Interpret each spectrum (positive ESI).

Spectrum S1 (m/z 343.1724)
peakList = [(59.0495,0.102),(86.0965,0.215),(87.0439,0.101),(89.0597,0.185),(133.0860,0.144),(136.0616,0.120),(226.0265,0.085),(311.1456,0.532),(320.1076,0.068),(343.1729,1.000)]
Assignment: Mass differences fit CH4O to 311.1456. Small ions: 133.0860 C6H13O3+, 89.0597 C4H9O2+, 86.0965 C5H12N+. Commonly read as 133.0860 (polyethylene glycol unit), 89.0597 (polyethylene glycol unit), 86.0965 (leucine or isoleucine immonium), though other structures fit. No formula scored well. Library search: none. Eluted at 141 s.

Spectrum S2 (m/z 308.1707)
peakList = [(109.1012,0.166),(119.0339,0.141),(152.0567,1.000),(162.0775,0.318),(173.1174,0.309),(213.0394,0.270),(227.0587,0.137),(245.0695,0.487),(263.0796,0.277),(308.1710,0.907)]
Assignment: Tentative composition C13H26NO7+. This spectrum alone may not be enough to confirm it. Eluted at 141 s.

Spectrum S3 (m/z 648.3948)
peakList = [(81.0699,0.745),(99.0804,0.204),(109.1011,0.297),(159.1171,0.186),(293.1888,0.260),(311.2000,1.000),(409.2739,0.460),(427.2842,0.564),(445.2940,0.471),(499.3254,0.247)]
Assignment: Tentative composition C32H58NO12+. Estimated probability 0.59. Eluted at 143 s.

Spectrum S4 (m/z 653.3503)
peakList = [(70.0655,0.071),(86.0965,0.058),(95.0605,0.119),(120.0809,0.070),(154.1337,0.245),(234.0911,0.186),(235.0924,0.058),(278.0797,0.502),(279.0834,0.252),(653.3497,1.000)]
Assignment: Small ions: 154.1337 C8H16N3+, 95.0605 C5H7N2+, 70.0655 C4H8N+. No formula scored well. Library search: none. Eluted at 143 s.

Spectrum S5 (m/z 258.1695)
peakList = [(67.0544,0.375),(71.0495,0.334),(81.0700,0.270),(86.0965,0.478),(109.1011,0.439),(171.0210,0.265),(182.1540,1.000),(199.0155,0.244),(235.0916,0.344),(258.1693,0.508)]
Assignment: Composition C13H24NO4+; not identified further. This scan alone may not settle the call. Estimated probability 0.94. Eluted at 148 s.

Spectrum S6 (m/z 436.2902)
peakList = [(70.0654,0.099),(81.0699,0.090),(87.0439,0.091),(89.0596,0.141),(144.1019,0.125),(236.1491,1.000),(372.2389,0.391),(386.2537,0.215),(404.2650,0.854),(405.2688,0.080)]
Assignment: Mass differences fit CH4O to 404.2650. Small ions: 144.1019 C7H14NO2+, 89.0596 C4H9O2+, 70.0654 C4H8N+. Formula candidates: C21H42NO8+ (89% of fragment height); C22H46NO3S2+ (93% of fragment height). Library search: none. Eluted at 148 s.

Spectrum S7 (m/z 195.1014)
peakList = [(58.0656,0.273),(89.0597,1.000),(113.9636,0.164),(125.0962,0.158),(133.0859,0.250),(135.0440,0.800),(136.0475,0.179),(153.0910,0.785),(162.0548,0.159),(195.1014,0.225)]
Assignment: Mass differences fit C2H2O to 153.0910. Likely formula C11H14O3 ([M+H]+, ion C11H15O3+). Estimated probability 0.78. Eluted at 150 s.

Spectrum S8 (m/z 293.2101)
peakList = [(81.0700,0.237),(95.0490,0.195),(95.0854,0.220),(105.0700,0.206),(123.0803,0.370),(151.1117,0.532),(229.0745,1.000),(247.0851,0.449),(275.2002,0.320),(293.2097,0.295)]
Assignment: Mass differences fit H2O to 275.2002. Composition C18H29O3+; not identified further. Estimated probability 1.00. Eluted at 151 s.

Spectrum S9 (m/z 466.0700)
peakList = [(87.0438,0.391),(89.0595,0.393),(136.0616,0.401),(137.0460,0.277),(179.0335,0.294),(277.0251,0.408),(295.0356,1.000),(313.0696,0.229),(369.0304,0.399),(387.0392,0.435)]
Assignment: Small ions: 89.0595 C4H9O2+, 87.0438 C4H7O2+. Commonly read as 89.0595 (polyethylene glycol unit), though other structures fit. No formula scored well. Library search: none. Eluted at 155 s.

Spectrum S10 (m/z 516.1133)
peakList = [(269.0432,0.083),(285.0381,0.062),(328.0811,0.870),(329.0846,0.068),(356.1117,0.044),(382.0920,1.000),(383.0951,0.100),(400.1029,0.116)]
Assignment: Formula candidates: C16H28N3O12P2+ (96% of fragment height). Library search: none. Eluted at 156 s.

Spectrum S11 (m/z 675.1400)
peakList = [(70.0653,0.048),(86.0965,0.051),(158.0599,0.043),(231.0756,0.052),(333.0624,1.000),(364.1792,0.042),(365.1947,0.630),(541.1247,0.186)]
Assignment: Small ions: 86.0965 C5H12N+. Formula candidates: C28H27N4O16+ (97% of fragment height). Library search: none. Eluted at 157 s.

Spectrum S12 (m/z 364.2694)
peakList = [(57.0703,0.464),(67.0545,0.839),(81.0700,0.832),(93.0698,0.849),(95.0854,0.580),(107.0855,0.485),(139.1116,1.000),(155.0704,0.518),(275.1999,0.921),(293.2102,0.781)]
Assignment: A weak lead: FA 18:1;O4, C18H34O6, [M+NH4]+. Estimated probability 0.68. Eluted at 158 s.

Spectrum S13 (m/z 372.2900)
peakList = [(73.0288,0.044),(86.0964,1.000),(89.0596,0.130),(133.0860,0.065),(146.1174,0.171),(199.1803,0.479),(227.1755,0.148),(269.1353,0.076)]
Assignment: Small ions: 133.0860 C6H13O3+, 89.0596 C4H9O2+, 86.0964 C5H12N+. Commonly read as 86.0964 (leucine or isoleucine immonium), though other structures fit. No formula scored well. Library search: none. Eluted at 161 s.

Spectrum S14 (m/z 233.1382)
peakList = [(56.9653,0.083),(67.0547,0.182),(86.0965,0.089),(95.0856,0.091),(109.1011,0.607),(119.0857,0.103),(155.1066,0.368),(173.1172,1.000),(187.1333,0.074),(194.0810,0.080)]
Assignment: Mass differences fit C2H4O2 to 173.1172. Likely formula C11H20O5 ([M+H]+, ion C11H21O5+). Estimated probability 0.88. Eluted at 161 s.

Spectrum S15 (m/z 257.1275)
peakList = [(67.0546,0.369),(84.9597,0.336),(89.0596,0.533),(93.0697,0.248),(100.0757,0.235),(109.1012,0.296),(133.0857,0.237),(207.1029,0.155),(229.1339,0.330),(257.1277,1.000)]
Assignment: Mass differences fit CO to 229.1339. Composition C15H17N2O2+; not identified further. This scan alone may not settle the call. Estimated probability 0.96. Eluted at 163 s.

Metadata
Source given for the study: environmental samples
MS platform: Q Exactive
Preparation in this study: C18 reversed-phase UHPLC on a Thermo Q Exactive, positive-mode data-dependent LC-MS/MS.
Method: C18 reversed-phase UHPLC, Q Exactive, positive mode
Project: EMP 500 Metabolomics
